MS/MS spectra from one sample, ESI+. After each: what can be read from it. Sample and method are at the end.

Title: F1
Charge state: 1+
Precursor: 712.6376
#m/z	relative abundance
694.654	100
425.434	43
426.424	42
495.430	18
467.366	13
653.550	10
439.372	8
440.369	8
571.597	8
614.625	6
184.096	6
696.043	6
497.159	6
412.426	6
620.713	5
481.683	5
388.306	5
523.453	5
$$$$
Ion formula probably C43H86NO6+. It comes off at 65.3 min.

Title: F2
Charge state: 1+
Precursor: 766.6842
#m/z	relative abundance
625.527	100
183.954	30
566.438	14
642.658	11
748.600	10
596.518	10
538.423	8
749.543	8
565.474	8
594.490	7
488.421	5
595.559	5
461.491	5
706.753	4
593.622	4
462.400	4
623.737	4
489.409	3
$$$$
Ion formula probably C47H92NO6+. It comes off at 65.3 min.

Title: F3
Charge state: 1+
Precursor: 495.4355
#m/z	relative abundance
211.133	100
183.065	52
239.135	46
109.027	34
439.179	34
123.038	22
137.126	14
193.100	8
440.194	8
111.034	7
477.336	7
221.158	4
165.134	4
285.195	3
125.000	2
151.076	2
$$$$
Ion formula C31H59O4+; adduct and structure open. This scan alone may not settle the call. It comes off at 65.4 min.

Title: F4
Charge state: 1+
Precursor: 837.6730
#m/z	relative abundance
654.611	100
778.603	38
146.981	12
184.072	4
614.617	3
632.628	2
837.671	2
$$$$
Likely the lipid SM 42:1;O2 (C47H95N2O6P, [M+Na]+). It comes off at 65.4 min.
Peak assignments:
- 146.981 C2H5NaO4P+
- 654.611 C42H81NNaO2+ loss of C5H14NO4P
- 778.603 C44H86NNaO6P+ loss of C3H9N
- 837.671 C47H95N2NaO6P+ (precursor)

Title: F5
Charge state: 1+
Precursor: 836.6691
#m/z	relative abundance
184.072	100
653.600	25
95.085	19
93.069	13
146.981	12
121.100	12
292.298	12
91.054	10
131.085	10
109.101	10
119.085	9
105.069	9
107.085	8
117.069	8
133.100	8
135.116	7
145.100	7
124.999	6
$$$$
By mass alone: 145.100 C11H13+, 135.116 C10H15+, 133.100 C10H13+, 131.085 C10H11+, 121.100 C9H13+, 119.085 C9H11+, 117.069 C9H9+, 109.101 C8H13+, 107.085 C8H11+, 105.069 C8H9+, 95.085 C7H11+, 93.069 C7H9+, 91.054 C7H7+. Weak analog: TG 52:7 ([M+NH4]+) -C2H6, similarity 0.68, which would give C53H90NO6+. It comes off at 65.4 min.

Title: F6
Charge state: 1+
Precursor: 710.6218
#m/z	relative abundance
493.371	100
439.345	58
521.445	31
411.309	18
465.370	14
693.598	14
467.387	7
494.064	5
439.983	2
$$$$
Ion formula probably C43H84NO6+. It comes off at 65.4 min.

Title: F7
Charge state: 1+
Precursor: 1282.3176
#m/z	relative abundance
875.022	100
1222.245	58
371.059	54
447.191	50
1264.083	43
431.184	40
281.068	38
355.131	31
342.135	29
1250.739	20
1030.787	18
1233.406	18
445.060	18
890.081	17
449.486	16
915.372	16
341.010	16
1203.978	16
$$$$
Ion formula probably C63H58Cl2N9O17+. It comes off at 65.5 min.
Peak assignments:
- 1222.245 C60H48Cl2N8O17+•

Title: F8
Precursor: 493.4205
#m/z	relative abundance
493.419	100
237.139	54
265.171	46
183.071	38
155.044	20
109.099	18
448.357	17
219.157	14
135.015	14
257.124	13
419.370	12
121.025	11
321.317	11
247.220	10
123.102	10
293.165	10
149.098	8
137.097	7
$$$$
By mass alone: 155.044 C6H7N2O3+. It comes off at 65.5 min.

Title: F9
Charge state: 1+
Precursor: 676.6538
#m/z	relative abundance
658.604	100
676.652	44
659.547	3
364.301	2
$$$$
Ion formula probably C44H86NO3+. This scan alone may not settle the call. Some main peaks are unassigned, so the spectrum may be mixed. It comes off at 65.6 min.

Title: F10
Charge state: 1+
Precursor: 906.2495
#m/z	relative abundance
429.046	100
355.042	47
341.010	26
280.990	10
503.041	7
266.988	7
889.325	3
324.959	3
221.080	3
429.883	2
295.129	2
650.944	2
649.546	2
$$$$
Likely siloxane background ion. This scan alone may not settle the call. It comes off at 65.6 min.

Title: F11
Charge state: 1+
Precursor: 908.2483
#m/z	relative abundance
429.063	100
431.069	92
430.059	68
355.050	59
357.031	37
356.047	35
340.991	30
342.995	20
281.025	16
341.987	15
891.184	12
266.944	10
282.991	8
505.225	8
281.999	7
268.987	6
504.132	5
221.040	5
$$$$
Likely siloxane background ion. This scan alone may not settle the call. It comes off at 65.6 min.

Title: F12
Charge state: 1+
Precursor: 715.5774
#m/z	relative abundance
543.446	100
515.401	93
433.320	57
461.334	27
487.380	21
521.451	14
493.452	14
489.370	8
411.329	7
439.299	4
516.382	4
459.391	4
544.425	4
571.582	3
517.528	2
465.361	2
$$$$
Ion formula C43H80NaO6+; adduct and structure open. This scan alone may not settle the call. Some main peaks are unassigned, so the spectrum may be mixed. It comes off at 65.6 min.

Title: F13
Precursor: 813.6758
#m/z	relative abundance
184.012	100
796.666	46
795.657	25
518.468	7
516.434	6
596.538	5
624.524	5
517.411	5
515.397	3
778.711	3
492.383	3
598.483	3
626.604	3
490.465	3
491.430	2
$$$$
Ion formula probably C51H90NO6+. What was isolated is the M+1 isotope of that ion. It comes off at 65.7 min.

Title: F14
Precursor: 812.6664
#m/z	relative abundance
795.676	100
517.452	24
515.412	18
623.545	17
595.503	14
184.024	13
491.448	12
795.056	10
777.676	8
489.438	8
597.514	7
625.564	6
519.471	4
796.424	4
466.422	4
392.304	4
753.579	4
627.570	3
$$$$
Ion formula probably C51H90NO6+. This scan alone may not settle the call. It comes off at 65.7 min.

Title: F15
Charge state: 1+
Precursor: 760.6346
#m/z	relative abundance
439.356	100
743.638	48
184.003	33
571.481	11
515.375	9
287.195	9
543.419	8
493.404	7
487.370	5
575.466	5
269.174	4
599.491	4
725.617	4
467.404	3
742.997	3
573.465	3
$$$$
Ion formula probably C47H86NO6+. This scan alone may not settle the call. Some main peaks are unassigned, so the spectrum may be mixed. It comes off at 65.7 min.

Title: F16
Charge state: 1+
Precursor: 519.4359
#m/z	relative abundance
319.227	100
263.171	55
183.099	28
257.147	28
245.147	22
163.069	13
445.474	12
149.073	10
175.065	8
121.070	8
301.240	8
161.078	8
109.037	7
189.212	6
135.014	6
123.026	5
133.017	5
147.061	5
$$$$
Ion formula C33H59O4+; adduct and structure open. This scan alone may not settle the call. Some main peaks are unassigned, so the spectrum may be mixed. It comes off at 65.8 min.

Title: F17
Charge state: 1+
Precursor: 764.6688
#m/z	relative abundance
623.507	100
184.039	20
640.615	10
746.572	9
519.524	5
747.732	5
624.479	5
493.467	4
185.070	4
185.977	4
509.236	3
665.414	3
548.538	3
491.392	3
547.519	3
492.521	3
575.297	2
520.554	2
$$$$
Ion formula probably C47H90NO6+. It comes off at 65.8 min.
Peak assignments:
- 623.507 C37H69NO6+•

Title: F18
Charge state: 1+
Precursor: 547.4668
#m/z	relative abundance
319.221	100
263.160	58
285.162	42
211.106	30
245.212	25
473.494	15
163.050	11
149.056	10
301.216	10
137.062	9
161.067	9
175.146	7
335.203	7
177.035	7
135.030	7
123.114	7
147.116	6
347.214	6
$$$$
Ion formula C35H63O4+; adduct and structure open. This scan alone may not settle the call. Some main peaks are unassigned, so the spectrum may be mixed. It comes off at 65.8 min.

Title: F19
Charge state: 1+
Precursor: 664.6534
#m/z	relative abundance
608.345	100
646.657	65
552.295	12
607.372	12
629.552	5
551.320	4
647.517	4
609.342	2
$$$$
Ion formula C43H86NO3+; adduct and structure open. This scan alone may not settle the call. Some main peaks are unassigned, so the spectrum may be mixed. It comes off at 65.9 min.

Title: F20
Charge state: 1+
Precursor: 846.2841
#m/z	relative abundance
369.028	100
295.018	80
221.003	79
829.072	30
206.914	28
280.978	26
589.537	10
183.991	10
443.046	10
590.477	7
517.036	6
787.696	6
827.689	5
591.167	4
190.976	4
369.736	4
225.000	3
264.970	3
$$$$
Likely siloxane background ion. This scan alone may not settle the call. It comes off at 65.9 min.

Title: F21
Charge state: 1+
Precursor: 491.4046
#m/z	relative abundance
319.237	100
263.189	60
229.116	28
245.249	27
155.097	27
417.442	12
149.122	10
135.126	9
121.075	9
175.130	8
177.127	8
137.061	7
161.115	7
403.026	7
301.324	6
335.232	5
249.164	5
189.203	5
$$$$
Ion formula C31H55O4+; adduct and structure open. This scan alone may not settle the call. Some main peaks are unassigned, so the spectrum may be mixed. It comes off at 65.9 min.

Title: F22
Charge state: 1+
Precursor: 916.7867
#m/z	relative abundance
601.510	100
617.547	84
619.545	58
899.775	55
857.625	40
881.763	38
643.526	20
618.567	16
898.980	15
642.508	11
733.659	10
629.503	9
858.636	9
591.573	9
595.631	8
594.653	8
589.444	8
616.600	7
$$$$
Ion formula probably C57H106NO7+. This spectrum alone may not be enough to confirm it. It comes off at 66.1 min.

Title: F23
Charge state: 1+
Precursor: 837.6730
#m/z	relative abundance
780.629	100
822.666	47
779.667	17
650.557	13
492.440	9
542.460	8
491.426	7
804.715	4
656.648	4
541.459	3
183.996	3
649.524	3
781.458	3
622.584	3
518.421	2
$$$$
Ion C47H95N2NaO6P+, likely [M+Na]+ of C47H95N2O6P; structure open. This scan alone may not settle the call. It comes off at 66.1 min.

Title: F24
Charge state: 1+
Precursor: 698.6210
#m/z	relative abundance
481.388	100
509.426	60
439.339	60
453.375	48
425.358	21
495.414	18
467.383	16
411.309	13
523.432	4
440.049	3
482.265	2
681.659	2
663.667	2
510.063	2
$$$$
Ion formula C42H84NO6+; adduct and structure open. This scan alone may not settle the call. Some main peaks are unassigned, so the spectrum may be mixed. It comes off at 66.1 min.

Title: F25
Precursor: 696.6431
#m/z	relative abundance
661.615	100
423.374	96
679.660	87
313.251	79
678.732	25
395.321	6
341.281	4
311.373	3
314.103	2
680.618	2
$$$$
Ion formula probably C43H86NO5+. It comes off at 66.2 min.

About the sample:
Organism or sample type: Mus musculus
Method: LC-MS/MS lipidomics, HSS T3 column, Velos Orbitrap, positive mode
Material: lung
Strain: C57BL/6J
Dataset: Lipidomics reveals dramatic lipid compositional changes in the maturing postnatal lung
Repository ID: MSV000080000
